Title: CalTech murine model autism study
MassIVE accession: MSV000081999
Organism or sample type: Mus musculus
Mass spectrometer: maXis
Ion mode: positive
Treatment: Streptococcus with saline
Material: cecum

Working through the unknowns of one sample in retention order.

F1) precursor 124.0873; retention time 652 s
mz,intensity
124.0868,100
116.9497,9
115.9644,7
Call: Tentative composition C6H10N3+. This scan alone may not settle the call.

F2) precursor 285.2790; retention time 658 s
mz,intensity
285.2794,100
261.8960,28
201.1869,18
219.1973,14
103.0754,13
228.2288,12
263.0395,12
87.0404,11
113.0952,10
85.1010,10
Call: Tentative composition C18H37O2+.

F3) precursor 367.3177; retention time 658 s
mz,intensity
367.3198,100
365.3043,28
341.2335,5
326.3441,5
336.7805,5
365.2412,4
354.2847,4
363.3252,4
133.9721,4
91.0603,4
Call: Tentative composition C21H44NaO3+. This scan alone may not settle the call.

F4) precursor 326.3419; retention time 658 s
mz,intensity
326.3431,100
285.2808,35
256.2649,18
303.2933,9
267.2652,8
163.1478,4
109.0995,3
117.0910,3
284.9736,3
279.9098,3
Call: Ion formula C21H44NO+; adduct and structure open. This scan alone may not settle the call.

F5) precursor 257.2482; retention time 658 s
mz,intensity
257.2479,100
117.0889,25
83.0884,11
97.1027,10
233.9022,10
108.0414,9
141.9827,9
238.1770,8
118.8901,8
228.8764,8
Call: Ion formula C16H33O2+; adduct and structure open. This scan alone may not settle the call.

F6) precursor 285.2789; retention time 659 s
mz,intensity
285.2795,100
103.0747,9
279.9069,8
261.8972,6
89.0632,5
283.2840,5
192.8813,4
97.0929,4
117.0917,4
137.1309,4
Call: Tentative composition C18H37O2+.

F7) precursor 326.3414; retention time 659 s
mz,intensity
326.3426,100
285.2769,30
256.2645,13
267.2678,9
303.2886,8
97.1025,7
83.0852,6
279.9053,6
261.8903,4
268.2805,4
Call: Tentative composition C21H44NO+.

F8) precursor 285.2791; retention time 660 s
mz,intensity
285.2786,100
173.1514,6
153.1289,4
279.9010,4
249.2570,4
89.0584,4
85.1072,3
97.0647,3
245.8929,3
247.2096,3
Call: Tentative composition C18H37O2+.

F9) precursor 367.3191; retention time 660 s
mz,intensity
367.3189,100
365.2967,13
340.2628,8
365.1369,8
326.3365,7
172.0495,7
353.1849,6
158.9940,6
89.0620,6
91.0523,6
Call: Tentative composition C21H44NaO3+. This scan alone may not settle the call.

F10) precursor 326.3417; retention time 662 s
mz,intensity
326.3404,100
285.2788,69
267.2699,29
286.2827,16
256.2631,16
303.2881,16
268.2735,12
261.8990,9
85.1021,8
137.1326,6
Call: Ion formula C21H44NO+; adduct and structure open. This scan alone may not settle the call.

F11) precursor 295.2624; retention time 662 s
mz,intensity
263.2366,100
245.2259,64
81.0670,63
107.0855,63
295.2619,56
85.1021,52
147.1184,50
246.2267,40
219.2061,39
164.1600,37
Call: Tentatively the lipid FA 18:2 methyl ester (C19H34O2, [M+H]+). Some main peaks are unassigned, so the spectrum may be mixed.

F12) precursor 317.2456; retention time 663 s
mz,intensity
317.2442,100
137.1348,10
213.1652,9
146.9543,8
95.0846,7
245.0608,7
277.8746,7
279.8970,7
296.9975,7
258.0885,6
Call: Tentative composition C19H34NaO2+. This ion alone may not settle the call.

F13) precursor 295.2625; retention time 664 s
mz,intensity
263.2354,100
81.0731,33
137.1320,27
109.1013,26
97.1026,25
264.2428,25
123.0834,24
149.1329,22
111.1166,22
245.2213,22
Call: By mass alone: 149.1329 C11H17+, 137.1320 C10H17+, 111.1166 C8H15+, 109.1013 C8H13+. No formula scored well. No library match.

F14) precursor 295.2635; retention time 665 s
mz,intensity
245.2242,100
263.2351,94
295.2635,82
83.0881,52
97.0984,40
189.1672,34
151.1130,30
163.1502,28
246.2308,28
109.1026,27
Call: Ion formula C19H35O2+; adduct and structure open. Some main peaks are unassigned, so the spectrum may be mixed.

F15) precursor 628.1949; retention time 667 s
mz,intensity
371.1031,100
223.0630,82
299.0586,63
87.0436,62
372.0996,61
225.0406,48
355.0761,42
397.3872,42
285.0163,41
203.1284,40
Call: Reads as siloxane background ion. This scan alone may not settle the call. Confidence 0.93.

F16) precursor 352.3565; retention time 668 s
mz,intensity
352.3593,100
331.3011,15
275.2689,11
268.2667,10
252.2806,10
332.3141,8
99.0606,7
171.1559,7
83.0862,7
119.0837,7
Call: By mass alone: 83.0862 C6H11+. No formula scored well. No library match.

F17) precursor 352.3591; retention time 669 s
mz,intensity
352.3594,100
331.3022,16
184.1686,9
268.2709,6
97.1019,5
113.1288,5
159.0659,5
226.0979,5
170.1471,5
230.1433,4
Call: By mass alone: 97.1019 C7H13+. No formula scored well. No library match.

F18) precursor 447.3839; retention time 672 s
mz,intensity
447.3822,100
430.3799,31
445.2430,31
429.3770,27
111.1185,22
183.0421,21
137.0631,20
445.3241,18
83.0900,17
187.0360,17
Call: Ion C29H51O3+, likely [M+H]+ of C29H50O3; structure open. Some main peaks are unassigned, so the spectrum may be mixed.

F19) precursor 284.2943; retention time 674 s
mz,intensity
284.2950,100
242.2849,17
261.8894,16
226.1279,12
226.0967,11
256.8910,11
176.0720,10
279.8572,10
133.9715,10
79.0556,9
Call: Ion formula C18H38NO+; adduct and structure open.

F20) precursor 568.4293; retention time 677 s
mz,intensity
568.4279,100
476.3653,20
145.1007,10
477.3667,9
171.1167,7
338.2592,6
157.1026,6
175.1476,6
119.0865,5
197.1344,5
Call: By mass alone: 171.1167 C13H15+, 145.1007 C11H13+. No formula scored well. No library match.

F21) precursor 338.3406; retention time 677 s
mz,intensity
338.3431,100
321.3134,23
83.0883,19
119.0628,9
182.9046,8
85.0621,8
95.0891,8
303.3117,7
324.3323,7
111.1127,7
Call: Ion formula C22H44NO+; adduct and structure open. This scan alone may not settle the call.

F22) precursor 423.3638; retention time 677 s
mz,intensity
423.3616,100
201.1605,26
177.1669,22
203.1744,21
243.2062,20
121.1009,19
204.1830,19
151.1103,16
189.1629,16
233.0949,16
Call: Tentative composition C30H47O+. This scan alone may not settle the call. Some main peaks are unassigned, so the spectrum may be mixed.

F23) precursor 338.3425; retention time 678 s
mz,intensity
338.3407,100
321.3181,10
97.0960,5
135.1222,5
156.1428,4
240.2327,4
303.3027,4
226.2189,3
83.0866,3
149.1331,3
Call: Tentative composition C22H44NO+. This scan alone may not settle the call.

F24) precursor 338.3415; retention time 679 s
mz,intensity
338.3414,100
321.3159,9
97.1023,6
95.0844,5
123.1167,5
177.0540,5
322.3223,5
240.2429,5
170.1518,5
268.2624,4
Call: Likely the lipid FA 22:1 amide (C22H43NO, [M+H]+).

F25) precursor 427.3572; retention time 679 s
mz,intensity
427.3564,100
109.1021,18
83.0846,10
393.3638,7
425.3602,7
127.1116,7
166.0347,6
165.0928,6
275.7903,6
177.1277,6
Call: Ion formula C29H47O2+; adduct and structure open.

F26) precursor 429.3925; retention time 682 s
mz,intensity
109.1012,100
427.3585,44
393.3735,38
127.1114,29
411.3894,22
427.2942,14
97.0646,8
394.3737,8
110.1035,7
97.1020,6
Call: Tentative composition C26H53O4+. This scan alone may not settle the call. Confidence 0.82.
Peak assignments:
  97.0646 = C6H9O+
  97.1020 = C7H13+
  109.1012 = C8H13+
  127.1114 = C8H15O+
  393.3735 = C26H49O2+ (2 H2O lost)

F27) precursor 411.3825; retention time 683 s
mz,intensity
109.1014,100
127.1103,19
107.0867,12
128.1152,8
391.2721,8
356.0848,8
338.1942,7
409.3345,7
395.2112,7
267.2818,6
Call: Tentative composition C26H51O3+. Confidence 0.61.
Chance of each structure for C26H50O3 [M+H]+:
  6-(oxiran-2-yl)hexyl octadecanoate, CCCCCCCCCCCCCCCCCC(=O)OCCCCCCC1CO1: 0.14
  4-(oxolan-2-yl)butan-2-yl octadecanoate, CCCCCCCCCCCCCCCCCC(=O)OC(C)CCC1CCCO1: 0.07
  octyl (Z,12R)-12-hydroxyoctadec-9-enoate, CCCCCCCCOC(=O)CCCCCCCC=CCC(O)CCCCCC: 0.06
  something else: 0.73
Peak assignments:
  109.1014 = C8H13+

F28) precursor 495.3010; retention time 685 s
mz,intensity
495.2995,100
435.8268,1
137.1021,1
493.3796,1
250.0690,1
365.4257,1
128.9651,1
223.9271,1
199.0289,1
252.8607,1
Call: Ion formula C29H45NaO3P+; adduct and structure open. This ion alone may not settle the call.

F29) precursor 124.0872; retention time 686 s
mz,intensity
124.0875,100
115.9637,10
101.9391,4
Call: Tentative composition C6H10N3+. This scan alone may not settle the call.

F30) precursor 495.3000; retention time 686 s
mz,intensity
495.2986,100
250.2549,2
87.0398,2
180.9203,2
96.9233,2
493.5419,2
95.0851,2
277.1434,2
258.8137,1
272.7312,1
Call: Ion formula C29H45NaO3P+; adduct and structure open. This ion alone may not settle the call.

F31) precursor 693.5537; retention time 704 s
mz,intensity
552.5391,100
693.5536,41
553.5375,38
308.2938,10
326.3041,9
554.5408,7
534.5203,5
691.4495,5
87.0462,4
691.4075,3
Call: Likely the lipid PE-Cer 35:0;O3 (C37H77N2O7P, [M+H]+). Confidence 0.89.
Peak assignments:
  308.2938 = C20H38NO+
  326.3041 = C20H40NO2+
  693.5536 = C37H78N2O7P+ (precursor)

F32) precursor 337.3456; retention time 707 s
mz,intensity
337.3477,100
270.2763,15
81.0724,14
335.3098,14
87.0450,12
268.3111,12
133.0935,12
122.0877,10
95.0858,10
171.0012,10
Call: Tentative composition C23H45O+. This scan alone may not settle the call.

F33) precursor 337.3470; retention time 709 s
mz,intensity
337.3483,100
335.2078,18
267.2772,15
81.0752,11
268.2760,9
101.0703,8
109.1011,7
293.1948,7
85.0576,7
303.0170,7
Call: Tentative composition C23H45O+. This scan alone may not settle the call.

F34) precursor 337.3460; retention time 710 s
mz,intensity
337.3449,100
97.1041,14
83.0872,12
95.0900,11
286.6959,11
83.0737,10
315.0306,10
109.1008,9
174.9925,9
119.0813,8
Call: Tentative composition C23H45O+. This scan alone may not settle the call.
